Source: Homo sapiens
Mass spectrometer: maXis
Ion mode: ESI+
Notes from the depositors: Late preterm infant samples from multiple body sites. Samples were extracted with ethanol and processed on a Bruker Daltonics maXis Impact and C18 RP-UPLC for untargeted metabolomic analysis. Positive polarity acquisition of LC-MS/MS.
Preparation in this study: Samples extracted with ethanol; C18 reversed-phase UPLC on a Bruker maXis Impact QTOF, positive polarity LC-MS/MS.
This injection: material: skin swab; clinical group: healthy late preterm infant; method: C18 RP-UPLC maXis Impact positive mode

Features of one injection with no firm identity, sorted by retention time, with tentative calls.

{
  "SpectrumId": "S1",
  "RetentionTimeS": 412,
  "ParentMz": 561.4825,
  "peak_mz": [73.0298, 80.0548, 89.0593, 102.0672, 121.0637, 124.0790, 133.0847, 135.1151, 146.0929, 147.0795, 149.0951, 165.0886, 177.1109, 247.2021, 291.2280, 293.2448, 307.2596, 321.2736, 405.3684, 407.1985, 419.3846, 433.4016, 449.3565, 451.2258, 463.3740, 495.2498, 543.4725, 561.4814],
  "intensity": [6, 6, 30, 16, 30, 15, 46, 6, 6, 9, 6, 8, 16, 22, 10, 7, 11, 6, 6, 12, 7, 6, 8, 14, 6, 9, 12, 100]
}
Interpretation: Losses from the precursor: H2O to 543.4725. By mass alone: 89.0593 C4H9O2+, 73.0298 C3H5O2+.

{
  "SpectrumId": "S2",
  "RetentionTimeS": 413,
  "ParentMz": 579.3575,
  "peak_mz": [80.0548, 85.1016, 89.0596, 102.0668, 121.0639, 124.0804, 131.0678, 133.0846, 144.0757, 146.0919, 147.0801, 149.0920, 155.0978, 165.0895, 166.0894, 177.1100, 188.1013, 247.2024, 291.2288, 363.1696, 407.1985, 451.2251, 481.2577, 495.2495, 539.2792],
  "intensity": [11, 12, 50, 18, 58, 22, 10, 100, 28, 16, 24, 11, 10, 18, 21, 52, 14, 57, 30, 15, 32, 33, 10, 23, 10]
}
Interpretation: By mass alone: 89.0596 C4H9O2+, 85.1016 C6H13+.

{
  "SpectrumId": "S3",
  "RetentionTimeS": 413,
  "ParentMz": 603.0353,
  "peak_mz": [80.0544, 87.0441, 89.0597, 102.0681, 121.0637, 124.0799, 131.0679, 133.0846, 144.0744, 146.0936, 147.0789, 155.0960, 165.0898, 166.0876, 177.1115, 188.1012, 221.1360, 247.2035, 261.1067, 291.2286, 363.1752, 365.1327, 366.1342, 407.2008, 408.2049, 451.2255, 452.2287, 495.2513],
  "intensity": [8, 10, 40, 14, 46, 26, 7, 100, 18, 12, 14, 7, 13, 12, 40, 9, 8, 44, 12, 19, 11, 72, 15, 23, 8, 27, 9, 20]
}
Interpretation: By mass alone: 89.0597 C4H9O2+, 87.0441 C4H7O2+.

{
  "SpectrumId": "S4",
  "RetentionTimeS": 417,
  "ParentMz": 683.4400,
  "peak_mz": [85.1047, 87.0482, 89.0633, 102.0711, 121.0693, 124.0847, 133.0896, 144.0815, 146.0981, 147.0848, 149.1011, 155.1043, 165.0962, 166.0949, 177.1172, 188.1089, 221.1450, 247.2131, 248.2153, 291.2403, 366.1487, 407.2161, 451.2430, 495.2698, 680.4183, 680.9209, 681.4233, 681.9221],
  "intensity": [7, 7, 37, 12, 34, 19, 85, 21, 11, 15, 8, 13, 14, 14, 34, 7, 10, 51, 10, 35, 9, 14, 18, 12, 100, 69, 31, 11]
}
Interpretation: Tentative composition C35H64NaO11+. This scan alone may not settle the call.

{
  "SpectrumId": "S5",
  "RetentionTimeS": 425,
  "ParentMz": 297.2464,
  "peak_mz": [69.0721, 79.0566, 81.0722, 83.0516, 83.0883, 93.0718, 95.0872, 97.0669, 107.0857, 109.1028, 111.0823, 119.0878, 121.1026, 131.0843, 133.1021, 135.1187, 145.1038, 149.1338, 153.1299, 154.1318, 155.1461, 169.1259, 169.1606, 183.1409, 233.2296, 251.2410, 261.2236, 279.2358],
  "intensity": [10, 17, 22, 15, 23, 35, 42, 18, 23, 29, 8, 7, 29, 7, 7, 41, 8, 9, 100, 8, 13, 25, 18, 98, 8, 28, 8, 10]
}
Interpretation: Ion formula C18H33O3+; adduct and structure open. This scan alone may not settle the call. Much of the strong signal is not assigned to this ion.

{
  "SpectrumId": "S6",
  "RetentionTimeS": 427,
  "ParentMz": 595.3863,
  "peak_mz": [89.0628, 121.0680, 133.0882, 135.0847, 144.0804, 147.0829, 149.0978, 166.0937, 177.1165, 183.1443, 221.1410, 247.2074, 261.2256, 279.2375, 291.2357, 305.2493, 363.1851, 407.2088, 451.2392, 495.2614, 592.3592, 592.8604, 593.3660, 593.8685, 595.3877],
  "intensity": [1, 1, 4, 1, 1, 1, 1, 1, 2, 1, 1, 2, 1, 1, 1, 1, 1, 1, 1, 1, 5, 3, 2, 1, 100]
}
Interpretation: Tentative composition C31H56NaO9+. This scan alone may not settle the call.

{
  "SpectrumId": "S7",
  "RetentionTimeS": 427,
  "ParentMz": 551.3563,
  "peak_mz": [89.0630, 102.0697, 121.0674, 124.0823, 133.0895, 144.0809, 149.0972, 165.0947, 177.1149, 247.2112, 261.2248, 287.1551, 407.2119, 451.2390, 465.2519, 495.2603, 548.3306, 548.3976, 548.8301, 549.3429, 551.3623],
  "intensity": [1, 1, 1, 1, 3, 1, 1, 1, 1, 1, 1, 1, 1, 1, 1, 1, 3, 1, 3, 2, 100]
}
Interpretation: Tentative composition C29H52NaO8+. Another ion of the same compound would help confirm this.

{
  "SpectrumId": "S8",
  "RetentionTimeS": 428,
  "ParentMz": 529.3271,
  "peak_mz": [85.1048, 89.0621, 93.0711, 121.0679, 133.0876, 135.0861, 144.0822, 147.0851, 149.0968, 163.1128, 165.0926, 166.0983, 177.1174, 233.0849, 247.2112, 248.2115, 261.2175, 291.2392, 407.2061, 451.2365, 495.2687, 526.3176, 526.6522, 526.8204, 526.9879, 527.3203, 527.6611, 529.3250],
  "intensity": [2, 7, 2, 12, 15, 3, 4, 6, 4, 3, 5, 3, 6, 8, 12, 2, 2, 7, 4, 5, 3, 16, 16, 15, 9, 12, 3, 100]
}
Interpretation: Ion formula C26H51NaO7P+; adduct and structure open. Another ion of the same compound would help confirm this.

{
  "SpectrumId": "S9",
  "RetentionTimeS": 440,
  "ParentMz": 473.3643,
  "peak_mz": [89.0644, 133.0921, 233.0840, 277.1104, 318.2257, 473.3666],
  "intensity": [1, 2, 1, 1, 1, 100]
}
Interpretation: Tentative composition C30H49O4+. This scan alone may not settle the call.

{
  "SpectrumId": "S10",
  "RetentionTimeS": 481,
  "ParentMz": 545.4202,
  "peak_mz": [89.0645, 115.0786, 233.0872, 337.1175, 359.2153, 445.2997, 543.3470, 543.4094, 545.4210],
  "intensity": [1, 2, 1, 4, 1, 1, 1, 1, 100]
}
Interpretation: Tentative composition C32H58NaO5+. Another ion of the same compound would help confirm this.

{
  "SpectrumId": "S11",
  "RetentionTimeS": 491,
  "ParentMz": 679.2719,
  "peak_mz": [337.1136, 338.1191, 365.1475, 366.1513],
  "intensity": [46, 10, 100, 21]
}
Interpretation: Tentative formulas, best first: C37H43O12+ (score 0.09, explains 81%).

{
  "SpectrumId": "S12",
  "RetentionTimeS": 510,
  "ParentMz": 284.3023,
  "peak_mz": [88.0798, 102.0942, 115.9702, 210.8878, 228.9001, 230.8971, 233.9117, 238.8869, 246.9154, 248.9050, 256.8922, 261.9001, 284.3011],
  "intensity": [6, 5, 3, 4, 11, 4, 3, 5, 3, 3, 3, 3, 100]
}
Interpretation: Reads as inorganic or metal-containing ion. This scan alone may not settle the call.

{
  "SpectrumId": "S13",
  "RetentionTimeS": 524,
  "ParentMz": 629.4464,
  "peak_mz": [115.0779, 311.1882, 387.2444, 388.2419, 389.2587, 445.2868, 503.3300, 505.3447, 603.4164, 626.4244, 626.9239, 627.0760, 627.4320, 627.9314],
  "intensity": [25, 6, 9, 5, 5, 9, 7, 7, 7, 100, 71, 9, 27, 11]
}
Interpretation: Tentative composition C36H62NaO7+. This scan alone may not settle the call. Much of the strong signal is not assigned to this ion.

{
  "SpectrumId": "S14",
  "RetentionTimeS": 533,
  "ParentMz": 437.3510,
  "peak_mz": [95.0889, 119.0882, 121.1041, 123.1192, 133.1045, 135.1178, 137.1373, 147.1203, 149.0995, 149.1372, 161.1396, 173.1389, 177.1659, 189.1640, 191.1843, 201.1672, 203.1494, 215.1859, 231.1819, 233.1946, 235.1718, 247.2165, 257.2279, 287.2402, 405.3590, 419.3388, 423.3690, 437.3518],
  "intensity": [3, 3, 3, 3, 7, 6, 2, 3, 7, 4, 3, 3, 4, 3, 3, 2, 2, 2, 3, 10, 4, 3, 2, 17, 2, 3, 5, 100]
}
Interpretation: Losses from the precursor: H2O to 419.3388. By mass alone: 161.1396 C6H17N4O+, 135.1178 C10H15+.

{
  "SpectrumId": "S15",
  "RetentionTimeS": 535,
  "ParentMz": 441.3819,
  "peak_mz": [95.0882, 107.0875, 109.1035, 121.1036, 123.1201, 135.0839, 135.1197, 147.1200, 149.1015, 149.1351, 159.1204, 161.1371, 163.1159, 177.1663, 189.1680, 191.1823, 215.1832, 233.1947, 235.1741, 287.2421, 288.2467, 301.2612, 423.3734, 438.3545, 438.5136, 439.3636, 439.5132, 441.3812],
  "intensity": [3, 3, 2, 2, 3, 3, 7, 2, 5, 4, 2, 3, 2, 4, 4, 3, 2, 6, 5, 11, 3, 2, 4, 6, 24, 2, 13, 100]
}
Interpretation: Losses from the precursor: H2O to 423.3734. By mass alone: 107.0875 C8H11+.

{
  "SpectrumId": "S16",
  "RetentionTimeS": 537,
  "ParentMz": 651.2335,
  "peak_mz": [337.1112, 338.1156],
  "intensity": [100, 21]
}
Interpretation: Tentative formulas, best first: C31H39O15+ (score 0.10, explains 76%).

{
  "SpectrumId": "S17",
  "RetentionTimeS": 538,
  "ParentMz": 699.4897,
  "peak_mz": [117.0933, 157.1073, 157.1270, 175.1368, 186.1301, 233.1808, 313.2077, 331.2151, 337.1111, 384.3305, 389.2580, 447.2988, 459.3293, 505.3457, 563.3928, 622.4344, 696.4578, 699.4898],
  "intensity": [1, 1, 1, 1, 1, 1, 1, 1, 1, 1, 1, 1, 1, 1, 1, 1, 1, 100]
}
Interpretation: Tentative composition C39H72O8P+. Another ion of the same compound would help confirm this.

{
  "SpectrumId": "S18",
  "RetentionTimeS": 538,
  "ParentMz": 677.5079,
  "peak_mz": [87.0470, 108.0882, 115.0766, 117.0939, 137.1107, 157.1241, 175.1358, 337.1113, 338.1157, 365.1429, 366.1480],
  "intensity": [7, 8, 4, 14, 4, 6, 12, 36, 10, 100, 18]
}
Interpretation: Tentative composition C37H70N2NaO7+. This scan alone may not settle the call.

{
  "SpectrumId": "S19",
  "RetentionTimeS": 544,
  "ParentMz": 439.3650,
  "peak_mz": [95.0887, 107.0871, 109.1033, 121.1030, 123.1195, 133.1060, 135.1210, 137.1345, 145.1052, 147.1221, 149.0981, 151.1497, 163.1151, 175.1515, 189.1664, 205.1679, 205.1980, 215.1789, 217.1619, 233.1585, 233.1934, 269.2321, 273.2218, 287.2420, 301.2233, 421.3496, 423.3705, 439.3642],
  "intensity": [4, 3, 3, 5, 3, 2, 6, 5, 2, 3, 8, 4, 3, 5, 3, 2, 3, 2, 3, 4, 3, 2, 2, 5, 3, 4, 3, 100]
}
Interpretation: By mass alone: 151.1497 C11H19+, 137.1345 C10H17+, 121.1030 C9H13+, 107.0871 C8H11+.
